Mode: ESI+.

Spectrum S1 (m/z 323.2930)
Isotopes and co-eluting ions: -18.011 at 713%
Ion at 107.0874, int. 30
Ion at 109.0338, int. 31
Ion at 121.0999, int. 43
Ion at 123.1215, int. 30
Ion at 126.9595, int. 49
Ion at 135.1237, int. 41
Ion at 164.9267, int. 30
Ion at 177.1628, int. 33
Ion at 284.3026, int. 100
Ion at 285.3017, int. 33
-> Ion formula C21H39O2+; adduct and structure open. This ion alone may not settle the call. Some main peaks are unassigned, so the spectrum may be mixed. Eluted at 171 s. Energy setting: 20.

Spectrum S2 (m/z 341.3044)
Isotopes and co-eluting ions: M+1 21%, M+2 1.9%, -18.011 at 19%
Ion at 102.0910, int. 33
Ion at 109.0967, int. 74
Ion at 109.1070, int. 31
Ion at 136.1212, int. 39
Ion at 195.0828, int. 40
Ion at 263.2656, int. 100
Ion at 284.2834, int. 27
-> Ion formula probably C21H41O3+. This scan alone may not settle the call. Some main peaks are unassigned, so the spectrum may be mixed. Eluted at 177 s. Energy setting: 20.

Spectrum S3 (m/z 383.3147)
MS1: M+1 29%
Ion at 107.0869, int. 9
Ion at 109.1018, int. 42 C8H13+
Ion at 112.1202, int. 15
Ion at 113.0598, int. 100 C6H9O2+
Ion at 114.0587, int. 6
Ion at 114.0649, int. 10
Ion at 119.0849, int. 8 C9H11+
Ion at 121.1057, int. 7
Ion at 123.1179, int. 15
Ion at 147.1183, int. 8
Ion at 305.2842, int. 59 C21H37O+
Ion at 305.2939, int. 27
Ion at 306.2926, int. 15
Ion at 323.2904, int. 10
-> Likely formula C23H42O4 ([M+H]+, ion C23H43O4+). This scan alone may not settle the call. Confidence 0.79. Eluted at 177 s. Energy setting: 20.
Candidates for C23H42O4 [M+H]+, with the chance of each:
  [(E,2S)-2-hydroxy-4-oxohenicos-12-enyl] acetate, CCCCCCCCC=CCCCCCCCC(=O)CC(O)COC(C)=O, p=14%
  not listed, p=86%

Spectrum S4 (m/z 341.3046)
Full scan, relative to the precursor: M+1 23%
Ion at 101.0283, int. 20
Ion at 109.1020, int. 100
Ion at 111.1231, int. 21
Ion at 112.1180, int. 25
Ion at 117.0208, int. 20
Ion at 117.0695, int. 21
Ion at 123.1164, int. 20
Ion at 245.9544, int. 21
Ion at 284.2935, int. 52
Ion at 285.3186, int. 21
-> Ion formula probably C21H41O3+. Some main peaks are unassigned, so the spectrum may be mixed. Eluted at 176 s. Energy setting: 20.

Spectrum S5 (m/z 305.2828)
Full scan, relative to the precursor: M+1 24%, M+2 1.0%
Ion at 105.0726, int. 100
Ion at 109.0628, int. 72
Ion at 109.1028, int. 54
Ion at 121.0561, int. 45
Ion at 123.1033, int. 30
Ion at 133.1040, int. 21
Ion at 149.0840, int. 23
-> Ion formula probably C21H37O+. This scan alone may not settle the call. Some main peaks are unassigned, so the spectrum may be mixed. Eluted at 178 s. Energy setting: 20.

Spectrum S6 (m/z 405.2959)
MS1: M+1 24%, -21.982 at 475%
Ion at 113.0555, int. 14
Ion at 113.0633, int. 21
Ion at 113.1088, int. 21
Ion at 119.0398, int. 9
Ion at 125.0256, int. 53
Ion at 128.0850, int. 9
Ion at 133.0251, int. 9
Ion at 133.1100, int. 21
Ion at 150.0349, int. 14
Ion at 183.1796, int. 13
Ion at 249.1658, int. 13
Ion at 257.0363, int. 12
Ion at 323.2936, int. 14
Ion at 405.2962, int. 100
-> Ion formula probably C23H42NaO4+. This ion alone may not settle the call. Some main peaks are unassigned, so the spectrum may be mixed. Eluted at 178 s. Energy setting: 20.

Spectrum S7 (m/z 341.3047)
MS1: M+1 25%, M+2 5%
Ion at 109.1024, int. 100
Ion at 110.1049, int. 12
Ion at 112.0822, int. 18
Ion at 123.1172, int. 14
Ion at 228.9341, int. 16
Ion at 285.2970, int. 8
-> Ion formula C21H41O3+; adduct and structure open. This scan alone may not settle the call. Eluted at 174 s. Energy setting: 20.

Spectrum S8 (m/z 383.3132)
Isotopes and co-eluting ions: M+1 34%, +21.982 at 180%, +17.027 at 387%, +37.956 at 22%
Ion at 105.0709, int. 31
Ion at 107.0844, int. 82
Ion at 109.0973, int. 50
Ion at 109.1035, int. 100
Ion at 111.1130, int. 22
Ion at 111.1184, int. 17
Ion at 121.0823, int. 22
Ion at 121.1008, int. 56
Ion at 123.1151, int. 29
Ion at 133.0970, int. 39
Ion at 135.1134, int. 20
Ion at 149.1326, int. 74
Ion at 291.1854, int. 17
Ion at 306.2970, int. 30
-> Ion formula probably C23H43O4+. Some main peaks are unassigned, so the spectrum may be mixed. Eluted at 170 s. Energy setting: 20.

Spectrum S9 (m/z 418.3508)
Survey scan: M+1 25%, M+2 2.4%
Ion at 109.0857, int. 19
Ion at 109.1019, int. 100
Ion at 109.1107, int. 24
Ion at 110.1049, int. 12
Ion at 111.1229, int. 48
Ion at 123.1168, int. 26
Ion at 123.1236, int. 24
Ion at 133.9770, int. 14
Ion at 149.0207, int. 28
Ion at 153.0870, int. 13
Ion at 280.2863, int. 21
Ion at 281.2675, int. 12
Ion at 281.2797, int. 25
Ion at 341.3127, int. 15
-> Fragments with one fitting formula: 123.1168 C9H15+, 109.1019 C8H13+. Eluted at 175 s. Energy setting: 20.

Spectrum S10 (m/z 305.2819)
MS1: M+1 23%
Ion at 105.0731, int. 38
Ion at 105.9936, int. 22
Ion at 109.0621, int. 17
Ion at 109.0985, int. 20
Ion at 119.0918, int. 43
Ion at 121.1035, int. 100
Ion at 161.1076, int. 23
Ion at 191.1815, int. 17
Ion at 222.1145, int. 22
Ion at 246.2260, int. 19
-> Ion formula probably C21H37O+. This scan alone may not settle the call. Some main peaks are unassigned, so the spectrum may be mixed. Eluted at 170 s. Energy setting: 20.

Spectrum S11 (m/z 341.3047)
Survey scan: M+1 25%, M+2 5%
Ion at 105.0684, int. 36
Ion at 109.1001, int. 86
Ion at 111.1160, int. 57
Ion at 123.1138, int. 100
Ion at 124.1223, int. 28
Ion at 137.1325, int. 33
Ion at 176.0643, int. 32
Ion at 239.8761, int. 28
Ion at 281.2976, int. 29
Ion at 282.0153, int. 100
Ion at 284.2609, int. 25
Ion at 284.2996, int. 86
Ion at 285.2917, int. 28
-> Ion formula probably C21H41O3+. Some main peaks are unassigned, so the spectrum may be mixed. Eluted at 175 s. Energy setting: 20.

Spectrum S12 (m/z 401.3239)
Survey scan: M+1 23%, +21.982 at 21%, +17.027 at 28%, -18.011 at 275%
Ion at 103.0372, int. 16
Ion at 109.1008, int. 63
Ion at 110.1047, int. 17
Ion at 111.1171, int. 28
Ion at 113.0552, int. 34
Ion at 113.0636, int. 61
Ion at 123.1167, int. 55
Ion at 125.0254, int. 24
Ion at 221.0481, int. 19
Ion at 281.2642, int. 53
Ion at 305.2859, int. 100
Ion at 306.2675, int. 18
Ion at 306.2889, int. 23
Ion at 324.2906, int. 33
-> Ion formula probably C23H45O5+. Some main peaks are unassigned, so the spectrum may be mixed. Eluted at 178 s. Energy setting: 20.

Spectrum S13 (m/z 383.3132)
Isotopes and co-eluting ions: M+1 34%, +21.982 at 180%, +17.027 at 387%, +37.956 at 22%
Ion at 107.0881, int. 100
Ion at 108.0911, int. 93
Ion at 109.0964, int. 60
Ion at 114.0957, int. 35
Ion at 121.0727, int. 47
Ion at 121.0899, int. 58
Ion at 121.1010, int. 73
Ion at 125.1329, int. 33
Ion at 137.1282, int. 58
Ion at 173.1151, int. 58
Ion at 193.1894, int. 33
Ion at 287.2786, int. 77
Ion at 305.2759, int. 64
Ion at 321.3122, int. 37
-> Ion formula probably C23H43O4+. This ion alone may not settle the call. Some main peaks are unassigned, so the spectrum may be mixed. Eluted at 171 s. Energy setting: 20.

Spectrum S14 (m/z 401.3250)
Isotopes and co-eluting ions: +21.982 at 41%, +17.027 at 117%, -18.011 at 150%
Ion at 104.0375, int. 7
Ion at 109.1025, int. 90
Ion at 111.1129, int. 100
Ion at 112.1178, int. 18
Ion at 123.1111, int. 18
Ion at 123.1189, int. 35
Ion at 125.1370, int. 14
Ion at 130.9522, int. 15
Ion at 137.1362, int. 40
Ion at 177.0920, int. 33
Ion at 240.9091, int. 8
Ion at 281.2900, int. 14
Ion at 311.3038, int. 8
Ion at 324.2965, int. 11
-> Ion formula probably C23H45O5+. Some main peaks are unassigned, so the spectrum may be mixed. Eluted at 176 s. Energy setting: 20.

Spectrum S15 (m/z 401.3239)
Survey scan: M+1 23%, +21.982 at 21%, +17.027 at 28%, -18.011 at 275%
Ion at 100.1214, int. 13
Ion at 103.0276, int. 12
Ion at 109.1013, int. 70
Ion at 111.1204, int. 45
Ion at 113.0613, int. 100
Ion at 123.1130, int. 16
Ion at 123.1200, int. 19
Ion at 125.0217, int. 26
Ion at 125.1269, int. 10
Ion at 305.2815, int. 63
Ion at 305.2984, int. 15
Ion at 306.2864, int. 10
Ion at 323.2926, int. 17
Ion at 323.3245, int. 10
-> Ion formula probably C23H45O5+. This ion alone may not settle the call. Some main peaks are unassigned, so the spectrum may be mixed. Eluted at 178 s. Energy setting: 20.

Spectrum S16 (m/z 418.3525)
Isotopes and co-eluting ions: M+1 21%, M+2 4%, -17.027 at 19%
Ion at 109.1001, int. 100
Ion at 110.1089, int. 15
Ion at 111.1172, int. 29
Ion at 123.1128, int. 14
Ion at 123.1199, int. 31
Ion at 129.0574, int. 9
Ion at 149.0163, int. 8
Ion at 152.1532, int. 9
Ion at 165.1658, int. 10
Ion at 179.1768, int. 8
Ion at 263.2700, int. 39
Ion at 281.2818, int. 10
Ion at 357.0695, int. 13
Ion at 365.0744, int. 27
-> Fragments with one fitting formula: 111.1172 C8H15+. Eluted at 175 s. Energy setting: 20.

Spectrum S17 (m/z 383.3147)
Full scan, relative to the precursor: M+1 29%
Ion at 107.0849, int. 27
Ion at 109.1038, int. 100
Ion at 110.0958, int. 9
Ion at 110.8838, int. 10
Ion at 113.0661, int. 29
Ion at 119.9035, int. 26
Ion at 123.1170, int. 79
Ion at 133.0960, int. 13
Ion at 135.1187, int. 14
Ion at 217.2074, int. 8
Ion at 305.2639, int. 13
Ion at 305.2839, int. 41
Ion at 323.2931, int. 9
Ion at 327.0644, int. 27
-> Ion formula probably C23H43O4+. Some main peaks are unassigned, so the spectrum may be mixed. Eluted at 176 s. Energy setting: 20.

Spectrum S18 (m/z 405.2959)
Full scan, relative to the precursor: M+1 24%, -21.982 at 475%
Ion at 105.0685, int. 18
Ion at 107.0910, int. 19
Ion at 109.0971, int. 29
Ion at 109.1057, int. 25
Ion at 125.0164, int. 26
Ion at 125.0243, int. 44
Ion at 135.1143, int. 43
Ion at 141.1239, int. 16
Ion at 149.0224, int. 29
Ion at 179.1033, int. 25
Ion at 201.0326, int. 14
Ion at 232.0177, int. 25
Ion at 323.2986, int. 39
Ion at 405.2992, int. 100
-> Ion formula probably C23H42NaO4+. This ion alone may not settle the call. Eluted at 178 s. Energy setting: 20.

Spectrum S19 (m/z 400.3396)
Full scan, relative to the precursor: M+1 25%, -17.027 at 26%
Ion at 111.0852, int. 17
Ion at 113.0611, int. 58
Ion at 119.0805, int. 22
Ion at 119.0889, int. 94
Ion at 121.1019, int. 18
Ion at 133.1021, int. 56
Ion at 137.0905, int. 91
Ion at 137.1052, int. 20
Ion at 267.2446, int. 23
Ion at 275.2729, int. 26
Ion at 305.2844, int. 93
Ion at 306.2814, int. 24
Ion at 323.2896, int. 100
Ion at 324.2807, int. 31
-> Ion formula probably C23H46NO4+. Some main peaks are unassigned, so the spectrum may be mixed. Eluted at 170 s. Energy setting: 20.

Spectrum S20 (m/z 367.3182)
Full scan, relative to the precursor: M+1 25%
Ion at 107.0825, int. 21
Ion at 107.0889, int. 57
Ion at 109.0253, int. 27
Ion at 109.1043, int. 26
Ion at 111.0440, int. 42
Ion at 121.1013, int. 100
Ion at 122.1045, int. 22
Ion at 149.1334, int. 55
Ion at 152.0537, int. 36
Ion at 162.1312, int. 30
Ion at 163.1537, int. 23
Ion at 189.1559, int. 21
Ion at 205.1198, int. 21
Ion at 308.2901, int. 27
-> Ion formula probably C23H43O3+. This ion alone may not settle the call. Some main peaks are unassigned, so the spectrum may be mixed. Eluted at 171 s. Energy setting: 20.

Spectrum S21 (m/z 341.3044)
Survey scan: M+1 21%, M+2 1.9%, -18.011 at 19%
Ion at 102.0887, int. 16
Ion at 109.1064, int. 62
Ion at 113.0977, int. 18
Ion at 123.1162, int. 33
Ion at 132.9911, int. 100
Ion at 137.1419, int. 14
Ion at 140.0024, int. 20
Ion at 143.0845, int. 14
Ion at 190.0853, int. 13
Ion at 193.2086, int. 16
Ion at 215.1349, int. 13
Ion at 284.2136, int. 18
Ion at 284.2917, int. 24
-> Ion formula probably C21H41O3+. This scan alone may not settle the call. Some main peaks are unassigned, so the spectrum may be mixed. Eluted at 176 s. Energy setting: 20.

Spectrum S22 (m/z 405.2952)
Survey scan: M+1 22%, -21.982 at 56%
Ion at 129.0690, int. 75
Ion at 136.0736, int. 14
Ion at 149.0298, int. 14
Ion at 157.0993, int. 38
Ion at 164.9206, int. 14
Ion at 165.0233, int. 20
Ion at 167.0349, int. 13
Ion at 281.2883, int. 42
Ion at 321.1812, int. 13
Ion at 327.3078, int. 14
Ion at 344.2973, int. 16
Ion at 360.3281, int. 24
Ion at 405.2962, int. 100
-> Ion formula probably C23H42NaO4+. This ion alone may not settle the call. Eluted at 171 s. Energy setting: 20.

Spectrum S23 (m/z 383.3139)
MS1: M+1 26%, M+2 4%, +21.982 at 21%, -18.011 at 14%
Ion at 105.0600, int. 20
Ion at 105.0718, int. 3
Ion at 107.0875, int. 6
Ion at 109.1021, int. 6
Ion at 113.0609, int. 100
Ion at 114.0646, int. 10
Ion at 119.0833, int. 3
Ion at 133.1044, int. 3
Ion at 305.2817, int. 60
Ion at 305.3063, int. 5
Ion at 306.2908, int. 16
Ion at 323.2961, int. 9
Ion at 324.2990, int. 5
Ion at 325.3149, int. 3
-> Ion formula probably C23H43O4+. This scan alone may not settle the call. Eluted at 178 s. Energy setting: 20.

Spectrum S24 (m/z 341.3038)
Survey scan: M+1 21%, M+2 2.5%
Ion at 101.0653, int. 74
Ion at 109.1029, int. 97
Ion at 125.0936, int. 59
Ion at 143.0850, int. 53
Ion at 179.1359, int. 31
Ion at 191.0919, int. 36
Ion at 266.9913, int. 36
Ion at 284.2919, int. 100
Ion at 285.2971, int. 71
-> Ion formula probably C21H41O3+. This scan alone may not settle the call. Some main peaks are unassigned, so the spectrum may be mixed. Eluted at 174 s. Energy setting: 20.

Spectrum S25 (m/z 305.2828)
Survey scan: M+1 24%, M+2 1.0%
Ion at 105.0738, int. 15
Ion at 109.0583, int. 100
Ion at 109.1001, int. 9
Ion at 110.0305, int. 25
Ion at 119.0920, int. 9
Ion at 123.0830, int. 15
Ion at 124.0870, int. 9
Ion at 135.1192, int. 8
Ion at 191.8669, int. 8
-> Ion formula probably C21H37O+. This scan alone may not settle the call. Some main peaks are unassigned, so the spectrum may be mixed. Eluted at 178 s. Energy setting: 20.

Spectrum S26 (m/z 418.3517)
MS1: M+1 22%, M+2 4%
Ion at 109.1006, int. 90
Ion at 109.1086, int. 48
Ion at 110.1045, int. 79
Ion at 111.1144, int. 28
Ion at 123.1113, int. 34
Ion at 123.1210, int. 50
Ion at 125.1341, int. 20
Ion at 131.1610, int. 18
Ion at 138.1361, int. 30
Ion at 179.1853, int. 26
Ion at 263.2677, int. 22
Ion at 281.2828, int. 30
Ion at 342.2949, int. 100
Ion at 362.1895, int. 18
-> Ion formula probably C23H48NO5+. This ion alone may not settle the call. Some main peaks are unassigned, so the spectrum may be mixed. Eluted at 174 s. Energy setting: 20.

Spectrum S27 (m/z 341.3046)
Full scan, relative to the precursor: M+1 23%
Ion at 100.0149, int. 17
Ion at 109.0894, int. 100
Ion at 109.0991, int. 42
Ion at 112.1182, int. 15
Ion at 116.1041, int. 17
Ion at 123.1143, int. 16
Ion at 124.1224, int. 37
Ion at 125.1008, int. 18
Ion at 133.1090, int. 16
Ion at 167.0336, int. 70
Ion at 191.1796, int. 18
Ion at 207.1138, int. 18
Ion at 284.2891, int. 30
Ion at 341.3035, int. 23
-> Ion formula probably C21H41O3+. This scan alone may not settle the call. Some main peaks are unassigned, so the spectrum may be mixed. Eluted at 175 s. Energy setting: 20.

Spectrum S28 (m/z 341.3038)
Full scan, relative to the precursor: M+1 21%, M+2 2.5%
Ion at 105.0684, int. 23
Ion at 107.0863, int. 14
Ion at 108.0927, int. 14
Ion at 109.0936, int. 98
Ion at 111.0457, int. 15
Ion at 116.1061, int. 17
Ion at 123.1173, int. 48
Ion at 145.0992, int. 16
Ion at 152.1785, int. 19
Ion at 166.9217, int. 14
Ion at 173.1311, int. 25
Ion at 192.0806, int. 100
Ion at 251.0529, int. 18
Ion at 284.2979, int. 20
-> Ion formula probably C21H41O3+. This scan alone may not settle the call. Some main peaks are unassigned, so the spectrum may be mixed. Eluted at 174 s. Energy setting: 20.

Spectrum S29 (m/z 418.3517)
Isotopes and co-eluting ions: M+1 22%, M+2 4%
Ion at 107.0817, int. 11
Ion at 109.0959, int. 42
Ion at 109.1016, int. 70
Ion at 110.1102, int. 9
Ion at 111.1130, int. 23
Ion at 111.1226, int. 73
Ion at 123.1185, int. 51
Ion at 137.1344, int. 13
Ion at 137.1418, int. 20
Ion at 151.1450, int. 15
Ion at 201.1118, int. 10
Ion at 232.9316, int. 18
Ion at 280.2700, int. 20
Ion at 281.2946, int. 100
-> Ion formula probably C23H48NO5+. This ion alone may not settle the call. Some main peaks are unassigned, so the spectrum may be mixed. Eluted at 174 s. Energy setting: 20.

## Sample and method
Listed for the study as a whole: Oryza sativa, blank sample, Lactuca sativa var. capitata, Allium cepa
MS platform: Waters Xevo G2 Q-Tof
Run details: organism: Persea americana; tissue: pericarp
Study: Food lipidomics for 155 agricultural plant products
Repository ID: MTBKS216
